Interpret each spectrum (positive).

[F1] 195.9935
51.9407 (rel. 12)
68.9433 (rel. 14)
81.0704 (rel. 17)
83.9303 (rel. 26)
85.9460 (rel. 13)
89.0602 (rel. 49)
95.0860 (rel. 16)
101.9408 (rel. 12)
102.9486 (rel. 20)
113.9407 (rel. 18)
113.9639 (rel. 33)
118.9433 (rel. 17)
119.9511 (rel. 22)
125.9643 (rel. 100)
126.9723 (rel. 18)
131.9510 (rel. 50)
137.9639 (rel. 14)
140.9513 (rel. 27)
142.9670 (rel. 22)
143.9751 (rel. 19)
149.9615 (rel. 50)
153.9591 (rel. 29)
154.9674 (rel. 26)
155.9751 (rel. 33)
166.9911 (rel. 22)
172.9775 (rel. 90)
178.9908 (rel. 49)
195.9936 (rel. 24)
Likely inorganic or metal-containing ion. Estimated probability 0.80. RT 7.7 min.

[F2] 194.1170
57.0706 (rel. 5) C4H9+
58.0659 (rel. 14) C3H8N+
59.0499 (rel. 9) C3H7O+
67.0550 (rel. 6) C5H7+
69.0704 (rel. 5) C5H9+
81.0705 (rel. 11) C6H9+
83.0861 (rel. 4) C6H11+
89.0602 (rel. 41)
93.0703 (rel. 9) C7H9+
95.0859 (rel. 15) C7H11+
107.0860 (rel. 7) C8H11+
109.0651 (rel. 4) C7H9O+
109.1016 (rel. 9) C8H13+
119.0859 (rel. 6) C9H11+
121.1014 (rel. 7) C9H13+
125.9642 (rel. 5)
133.0860 (rel. 11)
133.1013 (rel. 6) C10H13+
135.0442 (rel. 34) C8H7O2+
135.1169 (rel. 9) C10H15+
149.0603 (rel. 6) C9H9O2+
149.1327 (rel. 5)
151.0973 (rel. 5)
152.0821 (rel. 5)
167.0697 (rel. 5)
175.1484 (rel. 11)
177.1640 (rel. 5)
194.1175 (rel. 100) precursor
Tentative composition C11H16NO2+. Estimated probability 0.83. RT 8.9 min.

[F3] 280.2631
55.0551 (rel. 9) C4H7+
57.0706 (rel. 25) C4H9+
67.0549 (rel. 14) C5H7+
69.0705 (rel. 18) C5H9+
71.0862 (rel. 10) C5H11+
81.0704 (rel. 29) C6H9+
83.0861 (rel. 20) C6H11+
93.0701 (rel. 9) C7H9+
95.0860 (rel. 38) C7H11+
97.1016 (rel. 16) C7H13+
107.0858 (rel. 8) C8H11+
109.1016 (rel. 25) C8H13+
119.0859 (rel. 8) C9H11+
121.1013 (rel. 12) C9H13+
123.1170 (rel. 13) C9H15+
124.0871 (rel. 9)
133.1012 (rel. 10) C10H13+
135.1169 (rel. 9) C10H15+
137.1325 (rel. 7) C10H17+
147.1169 (rel. 8) C11H15+
149.0234 (rel. 100)
150.0266 (rel. 12)
156.0113 (rel. 10)
161.1325 (rel. 10)
204.0439 (rel. 23)
245.2262 (rel. 20) C18H29+
263.2370 (rel. 24) C18H31O+
280.2641 (rel. 20) precursor
Composition C18H34NO+; not identified further. Estimated probability 0.96. RT 7.8 min.

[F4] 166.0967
57.0343 (rel. 8) C3H5O+
59.0612 (rel. 6) C2H7N2+
75.0447 (rel. 9)
81.0705 (rel. 4)
83.0610 (rel. 14) C4H7N2+
84.0450 (rel. 10) C4H6NO+
93.0703 (rel. 3)
95.0860 (rel. 3)
107.0608 (rel. 11) C6H7N2+
107.0859 (rel. 3)
109.0764 (rel. 4)
115.9644 (rel. 12)
116.9724 (rel. 3)
120.0811 (rel. 19)
122.0716 (rel. 4) C6H8N3+
123.0918 (rel. 3)
124.0872 (rel. 100) C6H10N3+
125.0713 (rel. 9) C6H9N2O+
125.0824 (rel. 30)
125.0907 (rel. 5)
125.9724 (rel. 5)
142.9670 (rel. 10)
148.0869 (rel. 20) C8H10N3+
149.0236 (rel. 3)
149.0711 (rel. 4) C8H9N2O+
150.1028 (rel. 3)
156.9906 (rel. 3)
166.0975 (rel. 67) precursor
Ion C8H12N3O+, likely [M+H]+ of C8H11N3O; structure open. Estimated probability 0.86. RT 9.1 min.
Ranked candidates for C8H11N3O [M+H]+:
N-(2,5-dimethylpyrimidin-4-yl)acetamide, CC(=O)Nc1nc(C)ncc1C (in silico) 9%
CC(=O)Nc1cnc(C)nc1C (in silico) 4%
CC(=O)Nc1nc(C)cnc1C (in silico) 4%
none of these 83%

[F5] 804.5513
57.0707 (rel. 7) C4H9+
67.0549 (rel. 6) C5H7+
71.0736 (rel. 8)
71.0862 (rel. 7) C5H11+
79.0548 (rel. 4)
81.0704 (rel. 7) C6H9+
83.0861 (rel. 4)
85.1017 (rel. 4) C6H13+
86.0969 (rel. 69) C5H12N+
91.0547 (rel. 6) C7H7+
93.0703 (rel. 4)
95.0860 (rel. 9) C7H11+
105.0703 (rel. 4)
109.1015 (rel. 4) C8H13+
119.0858 (rel. 4) C9H11+
125.0000 (rel. 4)
133.1013 (rel. 3)
146.9818 (rel. 100) C2H5NaO4P+
184.0734 (rel. 45)
185.0769 (rel. 5)
313.2734 (rel. 10) C19H37O3+
489.2381 (rel. 4)
599.5038 (rel. 5)
621.4855 (rel. 56)
622.4885 (rel. 20)
745.4779 (rel. 18) C41H71NaO8P+
746.4795 (rel. 7)
804.5514 (rel. 11) precursor
Tentatively the lipid PC 36:4 (C44H80NO8P, [M+Na]+). Estimated probability 0.59. RT 7.7 min.

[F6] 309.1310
55.0551 (rel. 4) C4H7+
57.0707 (rel. 9) C4H9+
59.0499 (rel. 7) C3H7O+
67.0549 (rel. 3) C5H7+
69.0706 (rel. 12) C5H9+
71.0862 (rel. 7) C5H11+
81.0705 (rel. 9) C6H9+
83.0861 (rel. 15) C6H11+
85.1017 (rel. 4) C6H13+
93.0704 (rel. 4) C7H9+
95.0860 (rel. 10) C7H11+
97.0653 (rel. 4) C6H9O+
97.1017 (rel. 14) C7H13+
100.0761 (rel. 5) C5H10NO+
107.0859 (rel. 3) C8H11+
109.1015 (rel. 6) C8H13+
111.0808 (rel. 4) C7H11O+
111.1172 (rel. 7) C8H15+
114.0916 (rel. 5) C6H12NO+
121.1014 (rel. 5) C9H13+
123.1169 (rel. 3) C9H15+
125.0965 (rel. 3) C8H13O+
128.1071 (rel. 4) C7H14NO+
135.1170 (rel. 6) C10H15+
149.1326 (rel. 5)
275.2736 (rel. 9)
293.2838 (rel. 10)
309.1309 (rel. 100) precursor
Tentative composition C11H21N2O8+. This spectrum alone may not be enough to confirm it. Estimated probability 0.74. RT 8.8 min.
Ranked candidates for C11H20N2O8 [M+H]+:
NC(=O)CCC(NCC(=O)C(O)C(O)C(O)CO)C(=O)O 30%
none of these 70%

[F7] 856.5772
67.0549 (rel. 7) C5H7+
71.0736 (rel. 7)
71.0862 (rel. 7) C5H11+
79.0546 (rel. 3)
81.0705 (rel. 8) C6H9+
85.1019 (rel. 3)
86.0969 (rel. 73) C5H12N+
87.1003 (rel. 3)
91.0548 (rel. 5) C7H7+
93.0704 (rel. 4) C7H9+
95.0860 (rel. 8) C7H11+
104.1073 (rel. 7) C5H14NO+
105.0705 (rel. 3)
109.1015 (rel. 4) C8H13+
119.0859 (rel. 3)
125.0002 (rel. 6)
146.9818 (rel. 100) C2H5NaO4P+
184.0734 (rel. 75)
185.0770 (rel. 5)
304.0931 (rel. 3)
305.9798 (rel. 5)
502.3280 (rel. 5) C24H50NNaO6P+
651.5348 (rel. 6)
673.5166 (rel. 55)
674.5204 (rel. 20)
797.5092 (rel. 20) C45H75NaO8P+
798.5121 (rel. 9)
856.5826 (rel. 12) precursor
Ion C48H84NNaO8P+, likely [M+Na]+ of C48H84NO8P; structure open. Class: Glycerophospholipids. Estimated probability 0.89. RT 8.5 min.

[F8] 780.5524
57.0707 (rel. 6) C4H9+
67.0549 (rel. 7) C5H7+
69.0705 (rel. 3)
71.0737 (rel. 5)
71.0862 (rel. 5) C5H11+
81.0705 (rel. 11) C6H9+
83.0861 (rel. 4) C6H11+
85.1018 (rel. 3)
86.0970 (rel. 47) C5H12N+
89.0603 (rel. 3)
93.0704 (rel. 2)
95.0860 (rel. 10) C7H11+
97.1017 (rel. 2)
109.1016 (rel. 5) C8H13+
123.1171 (rel. 3)
146.9819 (rel. 100) C2H5NaO4P+
184.0735 (rel. 17)
188.0085 (rel. 2)
465.2380 (rel. 2)
575.5042 (rel. 8)
576.5069 (rel. 3)
597.4861 (rel. 23)
598.4890 (rel. 8)
721.4783 (rel. 8) C39H71NaO8P+
722.4813 (rel. 3)
780.5519 (rel. 6) precursor
Ion C42H80NNaO8P+, likely [M+Na]+ of C42H80NO8P; structure open. Class: Glycerophospholipids. Estimated probability 0.82. RT 9.4 min.

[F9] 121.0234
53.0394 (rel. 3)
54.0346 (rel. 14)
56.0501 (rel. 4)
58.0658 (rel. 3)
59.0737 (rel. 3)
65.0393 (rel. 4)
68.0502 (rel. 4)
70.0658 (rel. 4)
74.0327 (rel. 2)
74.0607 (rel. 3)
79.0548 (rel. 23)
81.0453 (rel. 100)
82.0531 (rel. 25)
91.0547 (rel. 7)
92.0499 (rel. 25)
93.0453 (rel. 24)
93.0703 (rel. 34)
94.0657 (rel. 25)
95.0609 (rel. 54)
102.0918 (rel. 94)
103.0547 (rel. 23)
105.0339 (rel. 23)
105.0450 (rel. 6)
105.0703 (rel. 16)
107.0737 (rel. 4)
No confident match or formula. RT 8.8 min.

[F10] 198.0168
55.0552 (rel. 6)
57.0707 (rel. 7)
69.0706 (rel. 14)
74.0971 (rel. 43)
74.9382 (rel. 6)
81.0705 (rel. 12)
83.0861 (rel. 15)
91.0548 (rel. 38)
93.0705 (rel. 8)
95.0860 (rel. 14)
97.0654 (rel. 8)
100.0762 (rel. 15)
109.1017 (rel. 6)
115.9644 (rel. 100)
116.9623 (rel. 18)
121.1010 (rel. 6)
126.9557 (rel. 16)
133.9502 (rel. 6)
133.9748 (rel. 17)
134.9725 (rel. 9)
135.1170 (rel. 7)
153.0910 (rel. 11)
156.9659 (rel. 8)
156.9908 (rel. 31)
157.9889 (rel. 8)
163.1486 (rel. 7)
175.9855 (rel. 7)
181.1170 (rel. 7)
Unknown. RT 8.1 min.

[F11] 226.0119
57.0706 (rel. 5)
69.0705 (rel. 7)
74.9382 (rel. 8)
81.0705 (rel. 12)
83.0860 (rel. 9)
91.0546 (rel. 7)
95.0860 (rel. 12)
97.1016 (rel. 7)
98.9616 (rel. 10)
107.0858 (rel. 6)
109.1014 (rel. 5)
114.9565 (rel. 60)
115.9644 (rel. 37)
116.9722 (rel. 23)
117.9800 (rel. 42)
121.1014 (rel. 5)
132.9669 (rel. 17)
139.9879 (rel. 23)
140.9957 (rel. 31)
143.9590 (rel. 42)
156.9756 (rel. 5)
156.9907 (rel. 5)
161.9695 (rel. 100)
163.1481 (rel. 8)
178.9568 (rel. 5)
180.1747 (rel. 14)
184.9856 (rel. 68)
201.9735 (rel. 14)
Likely inorganic or metal-containing ion. Estimated probability 0.80. RT 7.7 min.

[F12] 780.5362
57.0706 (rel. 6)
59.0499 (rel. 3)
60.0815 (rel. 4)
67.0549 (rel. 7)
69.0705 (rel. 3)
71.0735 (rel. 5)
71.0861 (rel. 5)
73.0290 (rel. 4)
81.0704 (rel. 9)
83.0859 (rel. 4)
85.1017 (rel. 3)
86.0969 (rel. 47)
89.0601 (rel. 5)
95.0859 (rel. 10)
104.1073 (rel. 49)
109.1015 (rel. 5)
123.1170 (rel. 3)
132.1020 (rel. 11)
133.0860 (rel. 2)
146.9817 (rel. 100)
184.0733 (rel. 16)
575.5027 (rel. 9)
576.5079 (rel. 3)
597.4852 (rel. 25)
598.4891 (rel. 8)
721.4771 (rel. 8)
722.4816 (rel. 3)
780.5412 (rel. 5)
Small ions: 104.1073 C5H14NO+, 95.0859 C7H11+, 86.0969 C5H12N+, 81.0704 C6H9+, 71.0861 C5H11+, 67.0549 C5H7+, 57.0706 C4H9+. Possible markers: 104.1073 (choline). RT 9.6 min.

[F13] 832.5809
67.0549 (rel. 7) C5H7+
69.0706 (rel. 3)
71.0736 (rel. 6)
71.0862 (rel. 5) C5H11+
79.0549 (rel. 3)
81.0705 (rel. 8) C6H9+
83.0862 (rel. 3)
85.1018 (rel. 3)
86.0970 (rel. 61) C5H12N+
87.1002 (rel. 3)
91.0548 (rel. 4) C7H7+
93.0704 (rel. 4)
95.0860 (rel. 9) C7H11+
97.1017 (rel. 2)
105.0703 (rel. 3)
109.1015 (rel. 4)
119.0858 (rel. 3)
124.9999 (rel. 2)
146.9819 (rel. 100) C2H5NaO4P+
184.0735 (rel. 24)
341.3053 (rel. 6) C21H41O3+
489.2382 (rel. 3)
627.5354 (rel. 5)
649.5170 (rel. 42)
650.5132 (rel. 14)
773.5095 (rel. 15) C43H75NaO8P+
774.5040 (rel. 5) C42H74NNaO8P+
832.5832 (rel. 11) precursor
Ion C46H84NNaO8P+, likely [M+Na]+ of C46H84NO8P; structure open. Class: Glycerophospholipids. Estimated probability 0.85. RT 9.4 min.

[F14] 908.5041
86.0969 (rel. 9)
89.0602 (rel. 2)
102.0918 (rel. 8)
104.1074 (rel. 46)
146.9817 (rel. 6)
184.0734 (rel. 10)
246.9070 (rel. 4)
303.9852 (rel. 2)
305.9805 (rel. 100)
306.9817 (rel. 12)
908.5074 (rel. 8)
Small ions: 104.1074 C5H14NO+, 102.0918 C5H12NO+, 86.0969 C5H12N+. Possible markers: 104.1074 (choline). RT 9.6 min.

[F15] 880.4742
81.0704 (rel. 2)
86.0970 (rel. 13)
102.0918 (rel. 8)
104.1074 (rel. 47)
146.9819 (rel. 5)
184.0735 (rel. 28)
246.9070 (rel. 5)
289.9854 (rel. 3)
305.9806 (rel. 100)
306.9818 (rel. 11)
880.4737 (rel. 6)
Small ions: 104.1074 C5H14NO+, 102.0918 C5H12NO+, 86.0970 C5H12N+. Possible markers: 104.1074 (choline). RT 8.2 min.

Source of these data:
MS platform: Q Exactive
Study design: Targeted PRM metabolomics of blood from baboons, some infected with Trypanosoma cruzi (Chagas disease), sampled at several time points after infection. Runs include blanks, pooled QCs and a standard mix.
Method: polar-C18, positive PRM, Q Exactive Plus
Run type: blank
Title: Massive UTEP BB Pos PRM 04192019
MassIVE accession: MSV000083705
